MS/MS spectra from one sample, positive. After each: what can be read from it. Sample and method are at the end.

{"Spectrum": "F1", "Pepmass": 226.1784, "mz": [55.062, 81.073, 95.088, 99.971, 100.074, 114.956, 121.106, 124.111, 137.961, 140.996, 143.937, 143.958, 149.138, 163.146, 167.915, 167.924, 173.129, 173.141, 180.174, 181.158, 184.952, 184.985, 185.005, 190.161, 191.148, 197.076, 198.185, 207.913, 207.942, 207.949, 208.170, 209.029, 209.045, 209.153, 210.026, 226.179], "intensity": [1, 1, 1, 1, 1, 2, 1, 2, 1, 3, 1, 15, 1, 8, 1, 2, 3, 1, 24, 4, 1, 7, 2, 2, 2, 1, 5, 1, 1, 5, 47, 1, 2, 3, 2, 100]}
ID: C13H24NO2+; most likely C13H23NO2 as [M+H]+. No structure assigned. tR 15.8 min.
Peak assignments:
- 226.179 C13H24NO2+ precursor
- 209.153 C13H21O2+ (NH3 lost)
- 208.170 C13H22NO+ (H2O lost)
- 198.185 C12H24NO+ (CO lost)
- 190.161 C13H20N+ (2 H2O lost)
- 181.158 C12H21O+ (CH3NO lost)
- 180.174 C12H22N+ (CH2O2 lost)

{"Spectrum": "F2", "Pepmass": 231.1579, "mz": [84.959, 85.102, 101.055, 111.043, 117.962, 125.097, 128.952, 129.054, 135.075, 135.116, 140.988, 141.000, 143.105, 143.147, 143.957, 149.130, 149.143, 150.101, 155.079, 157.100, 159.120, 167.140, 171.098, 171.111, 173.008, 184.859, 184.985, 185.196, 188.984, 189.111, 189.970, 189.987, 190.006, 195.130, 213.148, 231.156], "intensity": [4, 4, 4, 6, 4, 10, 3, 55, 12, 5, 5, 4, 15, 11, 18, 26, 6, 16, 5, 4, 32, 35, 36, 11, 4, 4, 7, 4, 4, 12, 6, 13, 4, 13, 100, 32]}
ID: Ion formula probably C12H23O4+. A better scan would help confirm this. tR 16.3 min.

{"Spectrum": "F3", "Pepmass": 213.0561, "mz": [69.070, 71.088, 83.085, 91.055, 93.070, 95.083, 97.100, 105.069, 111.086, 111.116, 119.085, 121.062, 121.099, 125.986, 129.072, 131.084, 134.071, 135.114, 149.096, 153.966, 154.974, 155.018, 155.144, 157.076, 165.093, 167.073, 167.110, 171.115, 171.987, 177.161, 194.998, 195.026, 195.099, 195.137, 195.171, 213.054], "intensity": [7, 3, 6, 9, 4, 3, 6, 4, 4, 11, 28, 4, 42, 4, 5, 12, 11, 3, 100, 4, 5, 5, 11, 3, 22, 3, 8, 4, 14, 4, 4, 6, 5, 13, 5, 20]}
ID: Ion formula probably C10H13O3S+. tR 15.9 min.
Peak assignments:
- 165.093 C10H13O2+ (OS lost)
- 155.018 C7H7O2S+ (C3H6O lost)
- 149.096 C10H13O+ (O2S lost)
- 131.084 C10H11+ (H2O3S lost)
- 129.072 C7H13S+ (C3O3 lost)
- 119.085 C9H11+ (CH2O3S lost)
- 105.069 C8H9+
- 97.100 C7H13+
- 91.055 C7H7+
- 83.085 C6H11+
- 69.070 C5H9+

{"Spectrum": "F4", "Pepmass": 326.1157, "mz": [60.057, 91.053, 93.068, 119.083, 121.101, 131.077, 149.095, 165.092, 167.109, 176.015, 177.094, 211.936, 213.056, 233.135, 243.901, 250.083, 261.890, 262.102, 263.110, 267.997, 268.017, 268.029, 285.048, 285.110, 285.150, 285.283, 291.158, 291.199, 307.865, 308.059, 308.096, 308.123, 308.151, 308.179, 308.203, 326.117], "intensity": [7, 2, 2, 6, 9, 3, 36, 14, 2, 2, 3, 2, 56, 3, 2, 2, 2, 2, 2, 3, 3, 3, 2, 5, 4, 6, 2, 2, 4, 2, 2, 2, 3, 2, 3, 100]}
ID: Formula candidates: C14H20N3O4S+ (score 0.14, explains 57%). tR 16.0 min.

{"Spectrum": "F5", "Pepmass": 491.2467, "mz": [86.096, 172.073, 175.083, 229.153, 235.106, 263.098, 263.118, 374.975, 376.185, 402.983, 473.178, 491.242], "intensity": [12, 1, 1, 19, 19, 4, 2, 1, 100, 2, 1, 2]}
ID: C24H35N4O7+; most likely C24H34N4O7 as [M+H]+. No structure assigned. tR 13.8 min.
Peak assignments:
- 376.185 C19H26N3O5+
- 263.098 C8H15N4O6+
- 229.153 C11H21N2O3+
- 86.096 C5H12N+
Possible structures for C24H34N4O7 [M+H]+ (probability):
- 0.07 CC(C)CC(NC(=O)C(Cc1ccccc1)NC(=O)C(N)CC(=O)O)C(=O)N1CCCC1C(=O)O (in silico)
- 0.06 CCC(C)C(NC(=O)C(Cc1ccccc1)NC(=O)C(N)CC(=O)O)C(=O)N1CCCC1C(=O)O (in silico)
- 0.87 none of these

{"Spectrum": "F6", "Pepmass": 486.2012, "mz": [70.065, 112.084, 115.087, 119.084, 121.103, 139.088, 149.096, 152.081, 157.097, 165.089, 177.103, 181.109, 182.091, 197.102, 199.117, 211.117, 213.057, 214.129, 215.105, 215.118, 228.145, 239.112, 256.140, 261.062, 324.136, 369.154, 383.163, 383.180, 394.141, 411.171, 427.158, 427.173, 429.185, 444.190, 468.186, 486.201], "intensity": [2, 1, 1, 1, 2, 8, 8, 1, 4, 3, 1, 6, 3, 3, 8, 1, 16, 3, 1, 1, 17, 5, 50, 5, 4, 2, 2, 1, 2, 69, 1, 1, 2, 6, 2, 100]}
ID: C20H32N5O7S+; most likely C20H31N5O7S as [M+H]+. No structure assigned. Class: Carboxylic acids and derivatives. tR 14.3 min.
Peak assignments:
- 486.201 C20H32N5O7S+ precursor
- 444.190 C18H30N5O6S+ (C2H2O lost)
- 411.171 C18H27N4O5S+ (C2H5NO2 lost)
- 261.062 C11H9N4O4+
- 228.145 C9H18N5O2+
- 165.089 C5H13N2O4+
- 157.097 C7H13N2O2+
- 149.096 C10H13O+
- 139.088 C7H11N2O+
Possible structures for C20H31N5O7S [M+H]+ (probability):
- 0.15 COc1cc(C)c(S(=O)(=O)NC(N)=NCCCC(NC(C)=O)C(=O)NCC(=O)O)c(C)c1C (in silico)
- 0.85 none of these

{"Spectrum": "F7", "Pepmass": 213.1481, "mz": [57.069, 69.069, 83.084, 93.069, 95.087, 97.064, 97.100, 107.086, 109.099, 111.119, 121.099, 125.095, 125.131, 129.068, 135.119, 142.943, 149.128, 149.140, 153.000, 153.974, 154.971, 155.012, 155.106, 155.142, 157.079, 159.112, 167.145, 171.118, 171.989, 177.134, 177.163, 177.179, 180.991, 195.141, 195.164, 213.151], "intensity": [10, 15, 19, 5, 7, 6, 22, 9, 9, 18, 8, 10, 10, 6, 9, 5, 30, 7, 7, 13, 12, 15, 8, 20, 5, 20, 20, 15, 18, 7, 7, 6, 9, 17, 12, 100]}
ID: Ion formula C12H21O3+; adduct and structure open. tR 16.3 min.

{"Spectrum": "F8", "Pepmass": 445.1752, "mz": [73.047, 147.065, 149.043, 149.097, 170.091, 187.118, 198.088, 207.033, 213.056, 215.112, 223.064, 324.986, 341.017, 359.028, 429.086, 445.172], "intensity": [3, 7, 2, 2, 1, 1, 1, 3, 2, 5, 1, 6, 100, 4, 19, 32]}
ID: Reads as siloxane background ion. tR 14.3 min.

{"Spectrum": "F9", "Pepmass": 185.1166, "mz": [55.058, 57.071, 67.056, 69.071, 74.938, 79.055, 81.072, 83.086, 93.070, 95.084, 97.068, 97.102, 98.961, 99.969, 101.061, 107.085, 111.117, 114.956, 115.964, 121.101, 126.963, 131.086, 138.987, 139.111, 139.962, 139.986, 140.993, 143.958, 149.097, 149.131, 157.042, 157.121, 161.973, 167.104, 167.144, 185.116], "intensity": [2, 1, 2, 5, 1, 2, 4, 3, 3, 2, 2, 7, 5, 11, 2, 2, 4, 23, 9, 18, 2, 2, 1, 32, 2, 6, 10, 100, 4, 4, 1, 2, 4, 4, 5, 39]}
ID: Ion formula C10H17O3+; adduct and structure open. A better scan would help confirm this. Much of the strong signal is not assigned to this ion. tR 14.3 min.

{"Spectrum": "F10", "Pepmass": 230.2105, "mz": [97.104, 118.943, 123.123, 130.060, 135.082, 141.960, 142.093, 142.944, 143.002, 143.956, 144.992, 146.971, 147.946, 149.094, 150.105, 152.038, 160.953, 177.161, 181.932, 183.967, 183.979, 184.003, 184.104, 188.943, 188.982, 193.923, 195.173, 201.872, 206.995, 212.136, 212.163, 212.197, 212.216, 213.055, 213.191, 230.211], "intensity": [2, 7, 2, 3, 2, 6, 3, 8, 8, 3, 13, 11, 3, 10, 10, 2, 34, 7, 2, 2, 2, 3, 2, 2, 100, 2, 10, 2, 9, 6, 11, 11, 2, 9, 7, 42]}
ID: Ion formula probably C13H28NO2+. A better scan would help confirm this. Much of the strong signal is not assigned to this ion. tR 16.0 min.

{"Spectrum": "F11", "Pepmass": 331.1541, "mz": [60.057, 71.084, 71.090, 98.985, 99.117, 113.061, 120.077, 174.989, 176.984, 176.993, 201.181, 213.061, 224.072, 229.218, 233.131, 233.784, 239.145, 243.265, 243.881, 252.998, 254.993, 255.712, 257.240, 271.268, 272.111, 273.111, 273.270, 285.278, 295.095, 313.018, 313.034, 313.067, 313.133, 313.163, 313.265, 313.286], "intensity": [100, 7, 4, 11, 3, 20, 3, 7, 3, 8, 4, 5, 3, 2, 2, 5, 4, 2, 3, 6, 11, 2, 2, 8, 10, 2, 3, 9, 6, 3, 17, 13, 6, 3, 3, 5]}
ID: Ion formula probably C19H23O5+. A better scan would help confirm this. tR 14.6 min.
Peak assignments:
- 113.061 C6H9O2+
- 71.084 C5H11+
Possible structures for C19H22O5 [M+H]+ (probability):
- 0.10 Tetrahydrosappanone A Trimethyl Ether, COc1ccc2c(c1)OCC(Cc1ccc(OC)c(OC)c1)C2O
- 0.90 none of these

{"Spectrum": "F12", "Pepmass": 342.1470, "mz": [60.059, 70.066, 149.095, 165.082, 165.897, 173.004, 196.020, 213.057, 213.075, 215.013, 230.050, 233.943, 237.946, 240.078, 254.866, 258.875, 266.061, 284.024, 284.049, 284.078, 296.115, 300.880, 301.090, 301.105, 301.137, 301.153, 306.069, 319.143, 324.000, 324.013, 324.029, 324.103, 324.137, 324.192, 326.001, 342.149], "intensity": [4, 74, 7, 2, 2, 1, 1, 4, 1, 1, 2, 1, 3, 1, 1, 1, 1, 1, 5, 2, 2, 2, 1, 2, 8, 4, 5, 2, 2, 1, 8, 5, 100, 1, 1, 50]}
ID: Losses from the precursor: H2O to 324.137. By mass alone: 70.066 C4H8N+. Possible markers: 70.066 (proline immonium). Formula candidates: C15H24N3O4S+ (score 0.19, explains 59%); C18H20N3O4+ (score 0.09, explains 59%). tR 16.3 min.

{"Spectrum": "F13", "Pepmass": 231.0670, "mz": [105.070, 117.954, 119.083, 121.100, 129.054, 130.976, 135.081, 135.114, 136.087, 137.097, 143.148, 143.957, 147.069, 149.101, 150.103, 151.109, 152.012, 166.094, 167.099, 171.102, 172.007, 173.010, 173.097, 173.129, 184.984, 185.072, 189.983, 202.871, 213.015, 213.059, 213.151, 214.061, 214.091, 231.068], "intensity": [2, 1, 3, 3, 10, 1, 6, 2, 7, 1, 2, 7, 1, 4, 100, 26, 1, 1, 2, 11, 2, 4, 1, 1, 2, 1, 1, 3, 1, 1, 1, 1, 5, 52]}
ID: Losses from the precursor: SO3 to 151.109. Formula candidates: C10H15O4S+ (score 0.16, explains 50%). tR 15.9 min.

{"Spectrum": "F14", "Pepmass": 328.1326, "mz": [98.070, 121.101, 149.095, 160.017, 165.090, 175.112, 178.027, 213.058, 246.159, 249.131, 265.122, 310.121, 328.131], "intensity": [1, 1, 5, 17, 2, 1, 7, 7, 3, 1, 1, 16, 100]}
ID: Losses from the precursor: H2O to 310.121. Formula candidates: C14H22N3O4S+ (score 0.20, explains 100%). tR 14.8 min.

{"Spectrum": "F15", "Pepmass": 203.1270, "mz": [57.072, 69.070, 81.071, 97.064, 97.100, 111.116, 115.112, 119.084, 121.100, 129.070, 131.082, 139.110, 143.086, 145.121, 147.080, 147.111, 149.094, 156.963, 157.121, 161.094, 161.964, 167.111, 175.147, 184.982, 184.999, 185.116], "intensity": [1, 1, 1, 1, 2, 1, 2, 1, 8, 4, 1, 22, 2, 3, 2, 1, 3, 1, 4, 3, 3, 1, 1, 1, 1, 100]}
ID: Tentatively Sebacic acid, O=C(O)CCCCCCCCC(=O)O or a related isomer (C10H18O4, [M+H]+). Class: Fatty Acyls. tR 14.3 min.
Peak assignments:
- 185.116 C10H17O3+ (H2O lost)
- 139.110 C9H15O+ (CH2O2 + H2O lost)
- 121.100 C9H13+ (CH6O4 lost)
Possible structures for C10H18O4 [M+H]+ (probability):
- 0.44 Sebacic acid, O=C(O)CCCCCCCCC(=O)O
- 0.56 none of these

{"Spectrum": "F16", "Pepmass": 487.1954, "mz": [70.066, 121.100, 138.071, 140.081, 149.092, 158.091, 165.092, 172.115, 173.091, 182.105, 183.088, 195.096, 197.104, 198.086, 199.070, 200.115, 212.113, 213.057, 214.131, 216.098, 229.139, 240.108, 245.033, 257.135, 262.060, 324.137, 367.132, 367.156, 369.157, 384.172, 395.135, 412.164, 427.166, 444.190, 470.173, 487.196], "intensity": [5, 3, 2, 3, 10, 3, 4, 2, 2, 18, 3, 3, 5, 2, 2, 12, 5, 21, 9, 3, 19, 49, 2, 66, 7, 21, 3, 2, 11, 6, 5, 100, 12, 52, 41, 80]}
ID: Losses from the precursor: NH3 to 470.173, HNCO to 444.190, C2H5NO2 to 412.164. tR 13.9 min.

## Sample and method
Acquired on: TripleTOF 5600
Sample: run type: blank; method: TripleTOF 5600+ positive, Phenyl-Hexyl nanoLC
Study: Untargeted Metabolomics of cell-free extracts from Aspergillus sydowii grown under low- and high-salt conditions
